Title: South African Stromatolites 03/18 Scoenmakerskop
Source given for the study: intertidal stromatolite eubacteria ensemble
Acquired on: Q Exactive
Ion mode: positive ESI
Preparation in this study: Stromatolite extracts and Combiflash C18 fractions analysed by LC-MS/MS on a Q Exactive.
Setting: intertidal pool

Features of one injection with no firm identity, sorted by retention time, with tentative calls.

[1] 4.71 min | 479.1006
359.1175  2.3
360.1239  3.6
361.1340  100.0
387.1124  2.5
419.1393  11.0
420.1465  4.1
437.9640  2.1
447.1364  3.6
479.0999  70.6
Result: Tentative composition C29H16N2NaO4+. Another ion of the same compound would help confirm this. Much of the strong signal is not assigned to this ion.

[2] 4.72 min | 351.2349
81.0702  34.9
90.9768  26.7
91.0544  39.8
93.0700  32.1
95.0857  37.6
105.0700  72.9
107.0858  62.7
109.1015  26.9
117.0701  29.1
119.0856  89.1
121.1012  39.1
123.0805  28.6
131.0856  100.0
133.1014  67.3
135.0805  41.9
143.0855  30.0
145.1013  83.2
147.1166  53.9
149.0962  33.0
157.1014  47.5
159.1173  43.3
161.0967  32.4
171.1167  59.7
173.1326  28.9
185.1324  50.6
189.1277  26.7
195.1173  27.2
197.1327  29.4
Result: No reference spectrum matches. No formula scored well. Low-mass fragments fit 173.1326 C13H17+, 159.1173 C12H15+, 149.0962 C10H13O+, 147.1166 C11H15+, 145.1013 C11H13+, 143.0855 C11H11+, 135.0805 C9H11O+, 133.1014 C10H13+, 131.0856 C10H11+, 123.0805 C8H11O+, 121.1012 C9H13+, 119.0856 C9H11+, 117.0701 C9H9+, 109.1015 C8H13+, 107.0858 C8H11+, 105.0700 C8H9+, 95.0857 C7H11+, 93.0700 C7H9+, 91.0544 C7H7+, 81.0702 C6H9+.

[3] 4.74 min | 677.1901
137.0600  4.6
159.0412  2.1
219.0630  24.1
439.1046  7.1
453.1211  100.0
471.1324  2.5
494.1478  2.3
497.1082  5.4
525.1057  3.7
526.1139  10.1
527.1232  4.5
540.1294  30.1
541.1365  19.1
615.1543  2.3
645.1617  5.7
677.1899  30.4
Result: Tentative composition C39H30N2NaO8+. Another ion of the same compound would help confirm this. Confidence 0.72.
Annotated peaks: m/z 677.1899 C39H30N2NaO8+ (precursor); m/z 541.1365 C31H22N2NaO6+; m/z 540.1294 C31H21N2NaO6+•; m/z 526.1139 C30H19N2NaO6+•; m/z 453.1211 C28H18N2NaO3+; m/z 439.1046 C27H16N2NaO3+; m/z 219.0630 C10H12NaO4+; m/z 137.0600 C8H9O2+

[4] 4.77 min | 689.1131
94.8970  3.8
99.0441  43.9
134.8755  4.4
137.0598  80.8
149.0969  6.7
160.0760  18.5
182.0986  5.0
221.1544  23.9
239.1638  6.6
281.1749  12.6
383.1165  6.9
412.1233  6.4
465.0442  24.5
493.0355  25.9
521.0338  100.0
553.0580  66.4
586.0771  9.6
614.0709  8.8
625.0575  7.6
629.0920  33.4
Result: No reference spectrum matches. No formula scored well. Neutral losses: C2H4O2 to 629.0920. Low-mass fragments fit 99.0441 C5H7O2+.

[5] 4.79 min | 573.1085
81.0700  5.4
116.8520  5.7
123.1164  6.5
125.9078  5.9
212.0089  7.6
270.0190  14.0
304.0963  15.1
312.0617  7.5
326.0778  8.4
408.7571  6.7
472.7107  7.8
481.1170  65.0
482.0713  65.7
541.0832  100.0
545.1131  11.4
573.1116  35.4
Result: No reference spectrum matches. Ranked ion formulas (unconfirmed): C28H21N4O8S+, score 0.09. Neutral losses: CO to 545.1131, CH4O to 541.0832. Low-mass fragments fit 81.0700 C6H9+.

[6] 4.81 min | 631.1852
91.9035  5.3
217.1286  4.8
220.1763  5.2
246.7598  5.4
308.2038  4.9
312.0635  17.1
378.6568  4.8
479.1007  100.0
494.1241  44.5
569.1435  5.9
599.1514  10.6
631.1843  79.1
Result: Tentatively COC(c1ccc(O)cc1)C1(OC)C(=O)C(=C2C(=O)C(=Cc3ccc(O)cc3)c3[nH]c4ccccc4c32)c2c1[nH]c1ccccc21 (C38H28N2O6, [M+Na]+). Class: Indoles and derivatives. Another ion of the same compound would help confirm this. Confidence 0.61.
Annotated peaks: m/z 631.1843 C38H28N2NaO6+ (precursor); m/z 494.1241 C30H19N2NaO4+•; m/z 479.1007 C29H16N2NaO4+; m/z 312.0635 C18H11NNaO3+

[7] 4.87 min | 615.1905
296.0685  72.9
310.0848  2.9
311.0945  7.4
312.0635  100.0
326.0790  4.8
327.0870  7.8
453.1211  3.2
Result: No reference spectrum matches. No formula scored well.

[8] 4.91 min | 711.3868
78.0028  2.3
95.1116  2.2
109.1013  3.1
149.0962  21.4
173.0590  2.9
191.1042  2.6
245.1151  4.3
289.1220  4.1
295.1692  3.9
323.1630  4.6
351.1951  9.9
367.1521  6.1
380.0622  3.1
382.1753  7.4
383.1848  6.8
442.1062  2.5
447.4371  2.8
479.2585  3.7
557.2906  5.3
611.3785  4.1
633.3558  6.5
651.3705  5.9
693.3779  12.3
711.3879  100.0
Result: Tentative composition C42H56NaO8+. Another ion of the same compound would help confirm this. Confidence 0.69.
Annotated peaks: m/z 711.3879 C42H56NaO8+ (precursor); m/z 693.3779 C42H54NaO7+; m/z 651.3705 C42H51O6+; m/z 633.3558 C40H50NaO5+; m/z 557.2906 C35H41O6+; m/z 479.2585 C33H35O3+; m/z 383.1848 C23H27O5+; m/z 382.1753 C21H27NaO5+•; m/z 367.1521 C20H24NaO5+; m/z 351.1951 C23H27O3+; m/z 323.1630 C19H24NaO3+; m/z 295.1692 C20H23O2+; m/z 289.1220 C20H17O2+; m/z 245.1151 C13H18NaO3+; m/z 191.1042 C10H16NaO2+; m/z 173.0590 C11H9O2+; m/z 149.0962 C10H13O+; m/z 109.1013 C8H13+

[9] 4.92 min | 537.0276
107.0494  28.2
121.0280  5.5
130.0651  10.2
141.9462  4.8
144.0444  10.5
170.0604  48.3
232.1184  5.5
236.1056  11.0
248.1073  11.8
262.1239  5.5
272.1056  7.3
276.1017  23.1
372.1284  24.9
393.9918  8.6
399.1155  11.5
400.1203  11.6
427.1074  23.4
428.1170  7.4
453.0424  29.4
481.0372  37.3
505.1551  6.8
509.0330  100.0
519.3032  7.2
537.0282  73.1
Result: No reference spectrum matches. No formula scored well. Neutral losses: CO to 509.0330. Low-mass fragments fit 130.0651 C9H8N+, 107.0494 C7H7O+.

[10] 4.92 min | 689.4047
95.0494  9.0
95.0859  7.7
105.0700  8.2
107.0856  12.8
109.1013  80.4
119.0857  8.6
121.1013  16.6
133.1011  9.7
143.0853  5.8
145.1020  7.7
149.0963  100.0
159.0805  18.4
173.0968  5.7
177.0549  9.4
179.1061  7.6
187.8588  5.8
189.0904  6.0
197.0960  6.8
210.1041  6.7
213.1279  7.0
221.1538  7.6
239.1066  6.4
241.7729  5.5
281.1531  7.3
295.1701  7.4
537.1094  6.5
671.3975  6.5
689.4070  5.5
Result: C42H57O8+; most likely C42H56O8 as [M+H]+. No structure assigned. Class: Prenol lipids. Confidence 0.71.
Annotated peaks: m/z 689.4070 C42H57O8+ (precursor); m/z 295.1701 C20H23O2+; m/z 281.1531 C19H21O2+; m/z 239.1066 C16H15O2+; m/z 221.1538 C14H21O2+; m/z 213.1279 C15H17O+; m/z 197.0960 C14H13O+; m/z 189.0904 C12H13O2+; m/z 179.1061 C11H15O2+; m/z 177.0549 C10H9O3+; m/z 173.0968 C12H13O+; m/z 159.0805 C11H11O+; m/z 149.0963 C10H13O+; m/z 145.1020 C11H13+; m/z 143.0853 C11H11+; m/z 133.1011 C10H13+; m/z 121.1013 C9H13+; m/z 119.0857 C9H11+; m/z 109.1013 C8H13+; m/z 107.0856 C8H11+; m/z 105.0700 C8H9+; m/z 95.0859 C7H11+; m/z 95.0494 C6H7O+

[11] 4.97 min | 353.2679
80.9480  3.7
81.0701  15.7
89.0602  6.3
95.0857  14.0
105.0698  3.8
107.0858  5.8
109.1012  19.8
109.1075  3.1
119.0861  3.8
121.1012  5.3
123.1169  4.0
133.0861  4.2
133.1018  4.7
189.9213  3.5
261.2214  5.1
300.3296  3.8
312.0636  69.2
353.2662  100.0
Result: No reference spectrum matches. No formula scored well. Low-mass fragments fit 133.1018 C10H13+, 133.0861 C6H13O3+, 123.1169 C9H15+, 121.1012 C9H13+, 119.0861 C9H11+, 109.1012 C8H13+, 107.0858 C8H11+, 105.0698 C8H9+, 95.0857 C7H11+, 89.0602 C4H9O2+, 81.0701 C6H9+.

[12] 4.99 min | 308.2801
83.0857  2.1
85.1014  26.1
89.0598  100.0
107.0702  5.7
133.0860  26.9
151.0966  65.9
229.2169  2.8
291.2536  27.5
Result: Tentatively 2-[2-(2-decoxyethoxy)ethoxy]ethanol, CCCCCCCCCCOCCOCCOCCO or a related isomer (C16H34O4, [M+NH4]+). Confidence 0.56.
Structure candidates for C16H34O4 [M+NH4]+, most likely first: 56% 2-[2-(2-decoxyethoxy)ethoxy]ethanol, CCCCCCCCCCOCCOCCOCCO; 11% 2-[2-[2-(8-methylnonoxy)ethoxy]ethoxy]ethanol, CC(C)CCCCCCCOCCOCCOCCO; 33% none of these
Annotated peaks: m/z 291.2536 C16H35O4+; m/z 151.0966 C6H15O4+; m/z 107.0702 C4H11O3+; m/z 85.1014 C6H13+

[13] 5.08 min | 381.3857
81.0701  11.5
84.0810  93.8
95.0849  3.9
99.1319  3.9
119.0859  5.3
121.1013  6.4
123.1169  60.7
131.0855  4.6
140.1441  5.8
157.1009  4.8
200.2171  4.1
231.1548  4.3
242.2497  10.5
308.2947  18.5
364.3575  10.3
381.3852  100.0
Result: Tentative composition C24H49N2O+. Confidence 0.78.
Annotated peaks: m/z 381.3852 C24H49N2O+ (precursor); m/z 364.3575 C24H46NO+; m/z 308.2947 C20H38NO+; m/z 140.1441 C9H18N+; m/z 131.0855 C10H11+; m/z 123.1169 C9H15+; m/z 121.1013 C9H13+; m/z 119.0859 C9H11+; m/z 95.0849 C7H11+; m/z 84.0810 C5H10N+; m/z 81.0701 C6H9+

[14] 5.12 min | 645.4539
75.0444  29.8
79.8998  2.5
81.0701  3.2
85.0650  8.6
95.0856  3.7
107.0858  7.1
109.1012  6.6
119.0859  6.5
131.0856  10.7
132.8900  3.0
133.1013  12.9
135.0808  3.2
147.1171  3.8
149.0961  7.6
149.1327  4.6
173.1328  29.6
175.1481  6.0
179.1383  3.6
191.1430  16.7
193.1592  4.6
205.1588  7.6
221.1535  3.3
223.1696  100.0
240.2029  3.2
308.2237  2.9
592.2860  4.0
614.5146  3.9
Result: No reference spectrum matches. Ranked ion formulas (unconfirmed): C42H61O5+, score 0.14. Low-mass fragments fit 173.1328 C13H17+, 149.0961 C10H13O+, 133.1013 C10H13+, 131.0856 C10H11+, 119.0859 C9H11+, 109.1012 C8H13+, 107.0858 C8H11+, 85.0650 C5H9O+, 75.0444 C3H7O2+.

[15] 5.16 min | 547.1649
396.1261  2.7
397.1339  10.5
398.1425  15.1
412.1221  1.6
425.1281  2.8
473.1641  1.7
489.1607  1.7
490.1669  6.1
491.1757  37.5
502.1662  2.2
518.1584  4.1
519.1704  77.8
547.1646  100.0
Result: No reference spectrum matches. Ranked ion formulas (unconfirmed): C28H27N4O6S+, score 0.19. Neutral losses: CO to 519.1704.

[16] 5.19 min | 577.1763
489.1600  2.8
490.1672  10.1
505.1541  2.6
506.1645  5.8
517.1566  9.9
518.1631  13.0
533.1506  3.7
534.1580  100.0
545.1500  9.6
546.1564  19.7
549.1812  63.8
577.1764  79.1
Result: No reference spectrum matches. Ranked ion formulas (unconfirmed): C24H33O16+, score 0.85. Top candidate: [M+H]+ of C24H32O16. Assuming C24H33O16+: main product ions: 549.1812 C23H33O15+, 545.1500 C23H29O15+, 517.1566 C22H29O14+. Neutral losses: CO to 549.1812.

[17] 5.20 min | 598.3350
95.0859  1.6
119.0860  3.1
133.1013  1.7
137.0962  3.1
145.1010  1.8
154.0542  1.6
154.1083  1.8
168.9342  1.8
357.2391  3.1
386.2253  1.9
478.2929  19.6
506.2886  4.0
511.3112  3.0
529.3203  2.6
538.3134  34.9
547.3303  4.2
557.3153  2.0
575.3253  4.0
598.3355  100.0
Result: Tentative composition C32H49NNaO8+. Confidence 0.64.
Annotated peaks: m/z 598.3355 C32H49NNaO8+ (precursor); m/z 538.3134 C30H45NNaO6+; m/z 506.2886 C29H41NNaO5+; m/z 478.2929 C28H41NNaO4+; m/z 145.1010 C11H13+; m/z 137.0962 C9H13O+; m/z 133.1013 C10H13+; m/z 119.0860 C9H11+; m/z 95.0859 C7H11+

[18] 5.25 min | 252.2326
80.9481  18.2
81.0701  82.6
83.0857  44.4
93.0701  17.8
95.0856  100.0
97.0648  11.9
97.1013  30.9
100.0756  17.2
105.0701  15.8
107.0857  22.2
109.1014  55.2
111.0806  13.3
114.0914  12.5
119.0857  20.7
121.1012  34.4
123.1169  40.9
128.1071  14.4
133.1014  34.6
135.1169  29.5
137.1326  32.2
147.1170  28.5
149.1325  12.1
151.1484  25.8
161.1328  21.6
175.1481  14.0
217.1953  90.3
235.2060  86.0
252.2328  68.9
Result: C16H30NO+; most likely C16H29NO as [M+H]+. No structure assigned. Confidence 0.82.
Annotated peaks: m/z 252.2328 C16H30NO+ (precursor); m/z 235.2060 C16H27O+; m/z 217.1953 C16H25+; m/z 175.1481 C13H19+; m/z 151.1484 C11H19+; m/z 149.1325 C11H17+; m/z 137.1326 C10H17+; m/z 135.1169 C10H15+; m/z 133.1014 C10H13+; m/z 128.1071 C7H14NO+; m/z 123.1169 C9H15+; m/z 121.1012 C9H13+; m/z 119.0857 C9H11+; m/z 114.0914 C6H12NO+; m/z 111.0806 C7H11O+; m/z 109.1014 C8H13+; m/z 107.0857 C8H11+; m/z 105.0701 C8H9+; m/z 100.0756 C5H10NO+; m/z 97.1013 C7H13+; m/z 97.0648 C6H9O+; m/z 95.0856 C7H11+; m/z 93.0701 C7H9+; m/z 83.0857 C6H11+; m/z 81.0701 C6H9+

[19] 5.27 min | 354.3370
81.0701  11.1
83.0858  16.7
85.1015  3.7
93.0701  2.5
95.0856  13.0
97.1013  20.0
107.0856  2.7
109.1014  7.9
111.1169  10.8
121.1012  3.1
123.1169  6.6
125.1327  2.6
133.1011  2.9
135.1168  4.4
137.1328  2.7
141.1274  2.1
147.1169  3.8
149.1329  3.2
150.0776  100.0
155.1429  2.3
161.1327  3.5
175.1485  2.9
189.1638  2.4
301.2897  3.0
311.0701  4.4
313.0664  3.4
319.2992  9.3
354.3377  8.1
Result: The ion is C22H44NO2+. This scan alone may not settle the call. Much of the strong signal is not assigned to this ion.
